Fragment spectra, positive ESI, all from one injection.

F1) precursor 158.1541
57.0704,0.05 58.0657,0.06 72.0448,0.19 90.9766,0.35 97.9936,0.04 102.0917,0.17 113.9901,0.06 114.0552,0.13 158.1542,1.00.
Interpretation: Best ion formula, uncertain: C9H20NO+. Eluted at 540 s.

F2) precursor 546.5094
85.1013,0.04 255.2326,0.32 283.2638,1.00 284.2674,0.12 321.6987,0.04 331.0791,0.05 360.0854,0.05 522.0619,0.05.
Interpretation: Formula candidates: C32H68NO5+ (59% of fragment height). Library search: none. Eluted at 627 s.

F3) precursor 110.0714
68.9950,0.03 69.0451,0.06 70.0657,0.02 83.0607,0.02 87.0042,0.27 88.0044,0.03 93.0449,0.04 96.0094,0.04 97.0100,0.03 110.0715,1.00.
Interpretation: Likely formula C5H7N3 ([M+H]+, ion C5H8N3+). Eluted at 713 s.

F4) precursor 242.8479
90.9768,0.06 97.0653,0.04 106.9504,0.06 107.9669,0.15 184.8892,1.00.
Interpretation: Likely inorganic or metal-containing ion. Confidence 0.80. Eluted at 709 s.

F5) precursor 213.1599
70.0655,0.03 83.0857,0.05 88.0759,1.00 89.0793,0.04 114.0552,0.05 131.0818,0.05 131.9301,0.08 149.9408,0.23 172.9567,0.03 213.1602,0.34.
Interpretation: [M+H]+ of C11H20N2O2; a weak lead is N-cyclohexylmorpholine-4-carboxamide, O=C(NC1CCCCC1)N1CCOCC1 or something close to it. Class: Oxazinanes. Confidence 0.51. Eluted at 464 s.
Ranked candidates for C11H20N2O2 [M+H]+: N-cyclohexylmorpholine-4-carboxamide, O=C(NC1CCCCC1)N1CCOCC1 (46%); none of these (54%)
Assigned peaks: 83.0857: C6H11+; 88.0759: C4H10NO+; 114.0552: C5H8NO2+; 131.0818: C5H11N2O2+; 213.1602: C11H21N2O2+ (precursor)

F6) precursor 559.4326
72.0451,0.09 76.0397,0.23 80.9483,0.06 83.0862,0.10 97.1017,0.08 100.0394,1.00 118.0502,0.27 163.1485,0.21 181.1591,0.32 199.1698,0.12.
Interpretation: Formula candidates: C30H59N2O7+ (75% of fragment height). Under C30H59N2O7+: peaks explained: 199.1698 C12H23O2+, 181.1591 C12H21O+, 163.1485 C12H19+, 118.0502 C4H8NO3+, 100.0394 C4H6NO2+, 97.1017 C7H13+, 83.0862 C6H11+, 76.0397 C2H6NO2+, 72.0451 C3H6NO+. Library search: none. Eluted at 496 s.

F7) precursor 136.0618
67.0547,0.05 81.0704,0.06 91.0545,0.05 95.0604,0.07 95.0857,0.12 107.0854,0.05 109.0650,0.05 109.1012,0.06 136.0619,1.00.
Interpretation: Best ion formula, uncertain: C5H6N5+. Eluted at 597 s.

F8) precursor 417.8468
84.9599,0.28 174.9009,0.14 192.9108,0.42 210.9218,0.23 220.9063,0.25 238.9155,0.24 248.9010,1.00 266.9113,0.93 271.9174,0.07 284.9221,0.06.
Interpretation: Likely inorganic or metal-containing ion. Confidence 0.80. Eluted at 720 s.

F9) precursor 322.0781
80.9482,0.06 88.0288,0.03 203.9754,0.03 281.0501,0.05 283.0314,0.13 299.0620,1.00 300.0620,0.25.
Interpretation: Likely siloxane background ion. Confidence 0.95. Eluted at 449 s.

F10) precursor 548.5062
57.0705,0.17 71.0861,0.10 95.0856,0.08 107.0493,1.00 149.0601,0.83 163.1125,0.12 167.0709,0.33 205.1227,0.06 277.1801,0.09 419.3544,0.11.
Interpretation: Likely Irganox 1076, CCCCCCCCCCCCCCCCCCOC(=O)CCc1cc(C(C)(C)C)c(O)c(C(C)(C)C)c1 or a close isomer (C35H62O3, [M+NH4]+). Class: Fatty Acyls. Confidence 0.81. Eluted at 640 s.
Ranked candidates for C35H62O3 [M+NH4]+: Irganox 1076, CCCCCCCCCCCCCCCCCCOC(=O)CCc1cc(C(C)(C)C)c(O)c(C(C)(C)C)c1 (81%); none of these (19%)
Assigned peaks: 57.0705: C4H9+; 71.0861: C5H11+; 95.0856: C7H11+; 107.0493: C7H7O+; 149.0601: C9H9O2+; 163.1125: C11H15O+; 167.0709: C9H11O3+; 205.1227: C13H17O2+; 277.1801: C17H25O3+

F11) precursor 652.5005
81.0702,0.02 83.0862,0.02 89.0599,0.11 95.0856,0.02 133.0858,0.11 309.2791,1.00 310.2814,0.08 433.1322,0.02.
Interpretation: [M+NH4]+ of C34H66O10; a weak lead is CCCCCCCCC=CCCCCCCCC(=O)OCCOCCOCCOCCOCCOCCOCCOCCO or something close to it. Class: Fatty Acyls. Confidence 0.53. Eluted at 492 s.
Ranked candidates for C34H66O10 [M+NH4]+: CCCCCCCCC=CCCCCCCCC(=O)OCCOCCOCCOCCOCCOCCOCCOCCO (35%); none of these (65%)
Assigned peaks: 309.2791: C20H37O2+

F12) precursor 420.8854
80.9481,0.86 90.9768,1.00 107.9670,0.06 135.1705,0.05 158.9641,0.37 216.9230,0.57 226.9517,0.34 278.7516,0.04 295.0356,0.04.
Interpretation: Likely inorganic or metal-containing ion. Confidence 0.80. Eluted at 713 s.

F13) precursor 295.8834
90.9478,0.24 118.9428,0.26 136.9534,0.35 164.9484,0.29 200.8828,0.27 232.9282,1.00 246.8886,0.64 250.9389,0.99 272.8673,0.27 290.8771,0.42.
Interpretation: Likely inorganic or metal-containing ion. Confidence 0.65. Eluted at 718 s.

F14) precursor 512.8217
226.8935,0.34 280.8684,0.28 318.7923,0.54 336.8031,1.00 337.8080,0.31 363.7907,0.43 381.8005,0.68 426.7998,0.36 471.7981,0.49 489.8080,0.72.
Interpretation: Likely inorganic or metal-containing ion. Confidence 0.80. Eluted at 630 s.

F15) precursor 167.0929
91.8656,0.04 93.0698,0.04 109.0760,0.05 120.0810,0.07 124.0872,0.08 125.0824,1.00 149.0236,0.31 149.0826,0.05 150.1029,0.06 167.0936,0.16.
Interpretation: Likely formula C7H10N4O ([M+H]+, ion C7H11N4O+). Class: Organonitrogen compounds. Confidence 0.76. Eluted at 595 s.
Ranked candidates for C7H10N4O [M+H]+: CC(=O)Nc1nc(C)nc(C)n1 (in silico) (13%); CC(=O)Nc1nnc(C)c(C)n1 (in silico) (8%); none of these (79%)
Assigned peaks: 109.0760: C6H9N2+; 124.0872: C6H10N3+; 125.0824: C5H9N4+; 149.0826: C7H9N4+; 167.0936: C7H11N4O+ (precursor)

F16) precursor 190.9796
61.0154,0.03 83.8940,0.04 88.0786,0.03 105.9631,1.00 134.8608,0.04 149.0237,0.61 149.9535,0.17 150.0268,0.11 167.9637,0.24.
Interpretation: Likely inorganic or metal-containing ion. Confidence 0.80. Eluted at 548 s.

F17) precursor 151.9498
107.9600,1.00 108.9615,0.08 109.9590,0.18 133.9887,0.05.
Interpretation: Likely inorganic or metal-containing ion. Confidence 0.80. Eluted at 541 s.

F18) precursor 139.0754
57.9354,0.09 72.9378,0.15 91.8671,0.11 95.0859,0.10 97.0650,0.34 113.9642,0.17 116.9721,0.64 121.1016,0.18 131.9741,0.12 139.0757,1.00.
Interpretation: The ion is C8H11O2+. Eluted at 597 s.

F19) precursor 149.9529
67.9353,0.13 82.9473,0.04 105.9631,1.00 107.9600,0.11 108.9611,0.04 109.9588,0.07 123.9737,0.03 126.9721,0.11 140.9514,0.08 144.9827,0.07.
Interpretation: Likely inorganic or metal-containing ion. Confidence 0.80. Eluted at 716 s.

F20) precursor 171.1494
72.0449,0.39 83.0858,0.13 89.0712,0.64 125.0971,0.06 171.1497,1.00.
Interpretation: Likely formula C9H18N2O ([M+H]+, ion C9H19N2O+). Confidence 0.90. Eluted at 675 s.
Ranked candidates for C9H18N2O [M+H]+: 3-Cyclohexyl-1,1-dimethylurea, CN(C)C(=O)NC1CCCCC1 (14%); none of these (86%)
Assigned peaks: 72.0449: C3H6NO+; 83.0858: C6H11+; 89.0712: C3H9N2O+; 125.0971: C8H13O+; 171.1497: C9H19N2O+ (precursor)

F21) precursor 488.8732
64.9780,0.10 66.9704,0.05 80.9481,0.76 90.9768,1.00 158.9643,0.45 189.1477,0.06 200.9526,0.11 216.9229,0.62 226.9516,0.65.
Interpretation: Likely inorganic or metal-containing ion. Confidence 0.80. Eluted at 711 s.

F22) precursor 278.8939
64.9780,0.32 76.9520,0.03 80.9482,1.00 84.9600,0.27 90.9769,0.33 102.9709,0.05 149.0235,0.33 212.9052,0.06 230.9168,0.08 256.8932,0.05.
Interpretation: Likely inorganic or metal-containing ion. Confidence 0.80. Eluted at 715 s.

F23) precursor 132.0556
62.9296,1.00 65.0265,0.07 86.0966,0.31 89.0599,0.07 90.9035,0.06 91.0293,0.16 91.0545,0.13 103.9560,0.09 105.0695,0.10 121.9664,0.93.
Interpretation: The ion is C7H6N3+. Possibly formed in the source. Much of the strong signal is not assigned to this ion. Eluted at 631 s.

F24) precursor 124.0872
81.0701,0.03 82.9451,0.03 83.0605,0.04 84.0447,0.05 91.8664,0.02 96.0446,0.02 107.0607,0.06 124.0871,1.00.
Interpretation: Best ion formula, uncertain: C6H10N3+. The call may need more than this one scan. Eluted at 505 s.

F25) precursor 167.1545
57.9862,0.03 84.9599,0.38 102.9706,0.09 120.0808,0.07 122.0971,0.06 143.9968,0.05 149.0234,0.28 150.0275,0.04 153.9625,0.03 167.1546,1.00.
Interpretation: Losses from the precursor: C2H7N to 122.0971. Fragments with one fitting formula: 122.0971 C8H12N+. No formula scored well. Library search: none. Eluted at 525 s.

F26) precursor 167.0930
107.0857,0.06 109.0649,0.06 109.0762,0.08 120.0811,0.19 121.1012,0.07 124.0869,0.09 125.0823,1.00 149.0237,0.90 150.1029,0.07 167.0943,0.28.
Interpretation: Likely formula C7H10N4O ([M+H]+, ion C7H11N4O+). Eluted at 564 s.

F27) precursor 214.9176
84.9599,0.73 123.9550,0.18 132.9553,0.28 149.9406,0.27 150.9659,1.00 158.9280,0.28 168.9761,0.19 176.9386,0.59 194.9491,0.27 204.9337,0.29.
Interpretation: Likely inorganic or metal-containing ion. Confidence 0.80. Eluted at 717 s.

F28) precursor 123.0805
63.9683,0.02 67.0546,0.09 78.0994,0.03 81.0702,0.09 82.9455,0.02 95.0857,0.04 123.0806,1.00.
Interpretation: Likely formula C8H10O ([M+H]+, ion C8H11O+). Confidence 0.77. Eluted at 509 s.
Ranked candidates for C8H10O [M+H]+: 2-Methylbenzyl alcohol, Cc1ccccc1CO (9%); 3-methylbenzyl alcohol, Cc1cccc(CO)c1 (4%); 2-Phenylethanol, OCCc1ccccc1 (4%); 1-Phenylethanol, CC(O)c1ccccc1 (3%); none of these (80%)
Assigned peaks: 67.0546: C5H7+; 81.0702: C6H9+; 95.0857: C7H11+; 123.0806: C8H11O+ (precursor)

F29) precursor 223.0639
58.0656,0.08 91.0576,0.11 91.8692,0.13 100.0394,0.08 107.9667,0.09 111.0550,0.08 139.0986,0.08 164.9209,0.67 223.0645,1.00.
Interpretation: Fragments with one fitting formula: 111.0550 C5H7N2O+, 58.0656 C3H8N+. No formula scored well. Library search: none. Eluted at 449 s.

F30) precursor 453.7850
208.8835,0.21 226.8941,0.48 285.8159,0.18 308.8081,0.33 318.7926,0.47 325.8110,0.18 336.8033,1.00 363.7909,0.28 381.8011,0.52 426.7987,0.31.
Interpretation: Likely inorganic or metal-containing ion. Confidence 0.80. Eluted at 631 s.

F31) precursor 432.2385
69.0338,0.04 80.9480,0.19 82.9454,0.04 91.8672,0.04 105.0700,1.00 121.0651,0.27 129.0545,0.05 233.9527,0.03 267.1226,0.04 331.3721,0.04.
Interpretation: Best ion formula, uncertain: C24H34NO6+. Confidence 0.85. Eluted at 474 s.
Assigned peaks: 69.0338: C4H5O+; 105.0700: C8H9+; 121.0651: C8H9O+; 129.0545: C6H9O3+

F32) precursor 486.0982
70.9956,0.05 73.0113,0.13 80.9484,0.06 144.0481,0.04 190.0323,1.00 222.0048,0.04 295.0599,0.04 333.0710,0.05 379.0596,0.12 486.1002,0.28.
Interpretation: Likely formula C23H23N3O3S3 ([M+H]+, ion C23H24N3O3S3+). Confidence 0.73. Eluted at 458 s.
Assigned peaks: 70.9956: C3H3S+; 73.0113: C3H5S+; 144.0481: C6H10NOS+; 190.0323: C10H8NOS+; 222.0048: C10H8NOS2+; 333.0710: C19H13N2O2S+; 379.0596: C17H19N2O2S3+; 486.1002: C23H24N3O3S3+ (precursor)

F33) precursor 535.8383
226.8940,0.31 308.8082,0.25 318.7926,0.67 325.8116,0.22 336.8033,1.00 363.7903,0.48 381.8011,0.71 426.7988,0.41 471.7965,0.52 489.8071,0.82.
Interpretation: Likely inorganic or metal-containing ion. Confidence 0.80. Eluted at 630 s.

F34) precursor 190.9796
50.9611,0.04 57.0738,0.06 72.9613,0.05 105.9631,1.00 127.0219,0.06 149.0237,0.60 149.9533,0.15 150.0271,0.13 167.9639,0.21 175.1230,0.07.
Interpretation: Likely inorganic or metal-containing ion. Confidence 0.80. Eluted at 518 s.

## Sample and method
Mass spectrometer: Q Exactive
Treatment: iron added
Run type: standard
Title: Cheese culture extracts 20190516
